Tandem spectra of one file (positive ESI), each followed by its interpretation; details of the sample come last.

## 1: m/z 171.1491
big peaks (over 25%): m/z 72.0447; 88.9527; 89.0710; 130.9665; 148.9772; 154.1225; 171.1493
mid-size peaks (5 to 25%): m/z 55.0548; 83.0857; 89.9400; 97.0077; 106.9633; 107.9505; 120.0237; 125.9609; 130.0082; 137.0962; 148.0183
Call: Ion formula probably C9H19N2O+. RT 176 s.

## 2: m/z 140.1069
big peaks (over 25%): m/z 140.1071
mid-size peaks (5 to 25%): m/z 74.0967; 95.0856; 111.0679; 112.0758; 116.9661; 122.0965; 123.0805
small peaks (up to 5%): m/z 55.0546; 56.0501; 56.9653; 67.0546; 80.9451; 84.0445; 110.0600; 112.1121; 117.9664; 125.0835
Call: Ion formula C8H14NO+; adduct and structure open. RT 171 s.
Peaks: 140.1071 = precursor; 123.0805 = C8H11O+ (loss of NH3); 122.0965 = C8H12N+ (loss of H2O); 112.1121 = C7H14N+ (loss of CO); 112.0758 = C6H10NO+ (loss of C2H4); 110.0600 = C6H8NO+ (loss of C2H6); 95.0856 = C7H11+ (loss of CH3NO); 84.0445 = C4H6NO+ (loss of C4H8); 74.0967 = C4H12N+ (loss of C4H2O); 67.0546 = C5H7+ (loss of C3H7NO); 56.0501 = C3H6N+ (loss of C5H8O); 55.0546 = C4H7+ (loss of C4H7NO)

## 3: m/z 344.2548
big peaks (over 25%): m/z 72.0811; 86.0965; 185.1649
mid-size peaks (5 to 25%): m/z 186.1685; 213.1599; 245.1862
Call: [M+H]+ of C17H33N3O4; a weak lead is Val-Leu-Ile, CCC(C)C(NC(=O)C(CC(C)C)NC(=O)C(N)C(C)C)C(=O)O or something close to it. Likely class: Polypeptides. RT 165 s.
Candidates for C17H33N3O4 [M+H]+, with the chance of each: Val-Ile-Ile, CCC(C)C(NC(=O)C(NC(=O)C(N)C(C)C)C(C)CC)C(=O)O: 0.06; Val-Ile-Leu, CCC(C)C(NC(=O)C(N)C(C)C)C(=O)NC(CC(C)C)C(=O)O: 0.04; Val-Leu-Ile, CCC(C)C(NC(=O)C(CC(C)C)NC(=O)C(N)C(C)C)C(=O)O: 0.03; none of these: 0.87
Peaks: 245.1862 = C12H25N2O3+ (loss of C5H9NO); 213.1599 = C11H21N2O2+; 185.1649 = C10H21N2O+; 86.0965 = C5H12N+; 72.0811 = C4H10N+

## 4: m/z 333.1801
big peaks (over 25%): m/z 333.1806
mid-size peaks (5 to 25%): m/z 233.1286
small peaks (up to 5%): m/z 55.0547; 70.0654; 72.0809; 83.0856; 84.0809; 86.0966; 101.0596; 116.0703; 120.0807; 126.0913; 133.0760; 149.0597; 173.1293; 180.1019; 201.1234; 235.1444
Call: Likely formula C18H24N2O4 ([M+H]+, ion C18H25N2O4+). A better scan would help confirm this. RT 166 s.
Peaks: 333.1806 = precursor; 235.1444 = C13H19N2O2+ (loss of C5H6O2); 233.1286 = C13H17N2O2+; 201.1234 = C9H17N2O3+; 180.1019 = C10H14NO2+; 173.1293 = C8H17N2O2+; 149.0597 = C9H9O2+; 133.0760 = C8H9N2+; 126.0913 = C7H12NO+; 120.0807 = C8H10N+; 116.0703 = C5H10NO2+; 101.0596 = C5H9O2+; 86.0966 = C5H12N+; 84.0809 = C5H10N+; 83.0856 = C6H11+; 72.0809 = C4H10N+; 70.0654 = C4H8N+; 55.0547 = C4H7+

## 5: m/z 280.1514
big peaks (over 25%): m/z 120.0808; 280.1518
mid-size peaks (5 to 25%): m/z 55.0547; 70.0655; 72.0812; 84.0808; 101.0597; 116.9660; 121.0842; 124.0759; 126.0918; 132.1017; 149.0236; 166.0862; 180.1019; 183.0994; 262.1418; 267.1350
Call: Likely formula C13H23NO4 ([M+Na]+, ion C13H23NNaO4+). Another ion of the same compound would help confirm this. RT 175 s.
Peaks: 280.1518 = precursor; 262.1418 = C13H21NNaO3+ (loss of H2O); 183.0994 = C8H16NaO3+ (loss of C5H7NO); 180.1019 = C10H14NO2+; 166.0862 = C9H12NO2+; 132.1017 = C6H14NO2+; 126.0918 = C7H12NO+; 124.0759 = C7H10NO+; 120.0808 = C8H10N+; 101.0597 = C5H9O2+; 84.0808 = C5H10N+; 72.0812 = C4H10N+; 70.0655 = C4H8N+; 55.0547 = C4H7+

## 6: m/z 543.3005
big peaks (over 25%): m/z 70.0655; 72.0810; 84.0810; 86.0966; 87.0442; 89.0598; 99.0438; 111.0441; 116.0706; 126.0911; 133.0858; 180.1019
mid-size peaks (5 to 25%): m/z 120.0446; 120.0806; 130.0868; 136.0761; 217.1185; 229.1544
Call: Small ions: 136.0761 C8H10NO+, 130.0868 C6H12NO2+, 120.0806 C8H10N+, 116.0706 C5H10NO2+, 111.0441 C6H7O2+, 89.0598 C4H9O2+, 87.0442 C4H7O2+, 86.0966 C5H12N+, 84.0810 C5H10N+, 72.0810 C4H10N+, 70.0655 C4H8N+. Commonly read as 120.0806 (phenylalanine immonium), 89.0598 (polyethylene glycol unit), 86.0966 (leucine or isoleucine immonium), though other structures fit. No formula scored well. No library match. RT 173 s.

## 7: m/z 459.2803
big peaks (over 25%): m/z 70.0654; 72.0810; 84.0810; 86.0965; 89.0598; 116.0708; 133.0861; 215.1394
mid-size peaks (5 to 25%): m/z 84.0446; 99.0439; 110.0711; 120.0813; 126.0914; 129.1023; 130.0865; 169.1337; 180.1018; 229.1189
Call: Small ions: 169.1337 C9H17N2O+, 133.0861 C6H13O3+, 130.0865 C6H12NO2+, 129.1023 C6H13N2O+, 126.0914 C7H12NO+, 120.0813 C8H10N+, 116.0708 C5H10NO2+, 110.0711 C5H8N3+, 89.0598 C4H9O2+, 86.0965 C5H12N+, 84.0810 C5H10N+, 84.0446 C4H6NO+, 72.0810 C4H10N+, 70.0654 C4H8N+. Commonly read as 133.0861 (polyethylene glycol unit), 89.0598 (polyethylene glycol unit), 86.0965 (leucine or isoleucine immonium), though other structures fit. Tentative formulas, best first: C21H39N4O7+ 0.10. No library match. RT 167 s.

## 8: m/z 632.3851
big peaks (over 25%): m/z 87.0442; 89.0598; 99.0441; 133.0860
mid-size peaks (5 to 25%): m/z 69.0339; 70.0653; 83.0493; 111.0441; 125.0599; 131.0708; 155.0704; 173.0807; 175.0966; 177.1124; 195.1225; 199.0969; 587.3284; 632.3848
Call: Ion formula probably C28H58NO14+. RT 178 s.
Peaks: 632.3848 = precursor; 587.3284 = C26H51O14+ (loss of C2H7N); 199.0969 = C10H15O4+; 195.1225 = C8H19O5+; 177.1124 = C8H17O4+; 175.0966 = C8H15O4+; 173.0807 = C8H13O4+; 155.0704 = C8H11O3+; 133.0860 = C6H13O3+; 131.0708 = C6H11O3+; 125.0599 = C7H9O2+; 111.0441 = C6H7O2+; 99.0441 = C5H7O2+; 89.0598 = C4H9O2+; 87.0442 = C4H7O2+; 83.0493 = C5H7O+; 69.0339 = C4H5O+

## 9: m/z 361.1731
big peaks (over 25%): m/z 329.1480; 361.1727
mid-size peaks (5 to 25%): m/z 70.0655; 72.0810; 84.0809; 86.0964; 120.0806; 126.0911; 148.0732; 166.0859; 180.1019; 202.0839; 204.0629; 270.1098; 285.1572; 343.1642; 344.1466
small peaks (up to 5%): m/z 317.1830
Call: Ion formula probably C17H26N2NaO5+. RT 169 s.
Peaks: 361.1727 = precursor; 344.1466 = C17H23NNaO5+ (loss of NH3); 343.1642 = C17H24N2NaO4+ (loss of H2O); 329.1480 = C16H22N2NaO4+ (loss of CH4O); 317.1830 = C16H26N2NaO3+ (loss of CO2); 285.1572 = C15H22N2NaO2+ (loss of C2H4O3); 270.1098 = C14H17NNaO3+ (loss of C3H9NO2); 204.0629 = C9H11NNaO3+; 202.0839 = C10H13NNaO2+; 180.1019 = C10H14NO2+; 166.0859 = C9H12NO2+; 148.0732 = C7H11NNaO+; 126.0911 = C7H12NO+; 120.0806 = C8H10N+; 86.0964 = C5H12N+; 84.0809 = C5H10N+; 72.0810 = C4H10N+; 70.0655 = C4H8N+

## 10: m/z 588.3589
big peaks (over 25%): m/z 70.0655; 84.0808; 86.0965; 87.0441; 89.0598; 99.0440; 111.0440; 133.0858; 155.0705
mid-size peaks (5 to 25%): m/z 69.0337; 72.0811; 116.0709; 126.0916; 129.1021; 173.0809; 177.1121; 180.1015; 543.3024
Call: Ion formula probably C26H54NO13+. A better scan would help confirm this. RT 172 s.
Peaks: 543.3024 = C24H47O13+ (loss of C2H7N); 180.1015 = C10H14NO2+; 177.1121 = C8H17O4+; 173.0809 = C8H13O4+; 155.0705 = C8H11O3+; 133.0858 = C6H13O3+; 111.0440 = C6H7O2+; 99.0440 = C5H7O2+; 89.0598 = C4H9O2+; 87.0441 = C4H7O2+; 69.0337 = C4H5O+

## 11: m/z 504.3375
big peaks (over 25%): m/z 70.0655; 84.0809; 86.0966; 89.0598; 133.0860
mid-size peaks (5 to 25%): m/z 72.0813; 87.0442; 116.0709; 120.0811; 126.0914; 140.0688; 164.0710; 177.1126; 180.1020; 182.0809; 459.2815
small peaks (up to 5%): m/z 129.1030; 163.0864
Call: Ion formula probably C22H50NO11+. RT 167 s.
Peaks: 459.2815 = C20H43O11+ (loss of C2H7N); 182.0809 = C9H12NO3+; 180.1020 = C10H14NO2+; 177.1126 = C8H17O4+; 164.0710 = C9H10NO2+; 133.0860 = C6H13O3+; 89.0598 = C4H9O2+; 87.0442 = C4H7O2+

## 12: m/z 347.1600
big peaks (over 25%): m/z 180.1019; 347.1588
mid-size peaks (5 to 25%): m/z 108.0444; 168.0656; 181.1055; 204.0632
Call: Ion formula probably C18H23N2O5+. A better scan would help confirm this. RT 168 s.
Peaks: 347.1588 = precursor; 180.1019 = C10H14NO2+; 168.0656 = C8H10NO3+; 108.0444 = C6H6NO+

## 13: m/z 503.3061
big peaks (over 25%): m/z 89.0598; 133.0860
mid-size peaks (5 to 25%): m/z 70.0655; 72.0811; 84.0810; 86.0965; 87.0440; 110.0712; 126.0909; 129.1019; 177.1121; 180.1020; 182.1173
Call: Small ions: 133.0860 C6H13O3+, 110.0712 C5H8N3+, 89.0598 C4H9O2+, 87.0440 C4H7O2+, 86.0965 C5H12N+, 84.0810 C5H10N+, 72.0811 C4H10N+, 70.0655 C4H8N+. Commonly read as 133.0860 (polyethylene glycol unit), 89.0598 (polyethylene glycol unit), 86.0965 (leucine or isoleucine immonium), though other structures fit. Tentative formulas, best first: C23H43N4O8+ 0.10. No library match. RT 174 s.

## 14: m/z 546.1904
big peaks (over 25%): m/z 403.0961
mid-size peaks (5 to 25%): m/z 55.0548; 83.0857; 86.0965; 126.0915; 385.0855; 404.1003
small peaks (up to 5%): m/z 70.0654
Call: Small ions: 126.0915 C7H12NO+, 86.0965 C5H12N+, 83.0857 C6H11+, 55.0548 C4H7+. No formula scored well. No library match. RT 166 s.

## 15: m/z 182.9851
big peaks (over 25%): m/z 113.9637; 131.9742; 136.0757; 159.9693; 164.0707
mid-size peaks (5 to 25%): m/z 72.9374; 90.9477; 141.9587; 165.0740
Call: Reads as inorganic or metal-containing ion. RT 176 s.

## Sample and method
Species: Homo sapiens
Instrument: Q Exactive
Preparation in this study: Fecal samples (200 mg in 1 ml) extracted and analysed by C18 reversed-phase UHPLC on a Thermo Q Exactive in positive mode.
Run details: treatment: stored dry (no buffer); material: stool; method: C18 RP UHPLC positive, Q Exactive
Data set: Neurogerm Core buffer-stored samples.
Keywords: GNPS, Metabolomics, Stool, Feces, Buffered, Optimization
Accession: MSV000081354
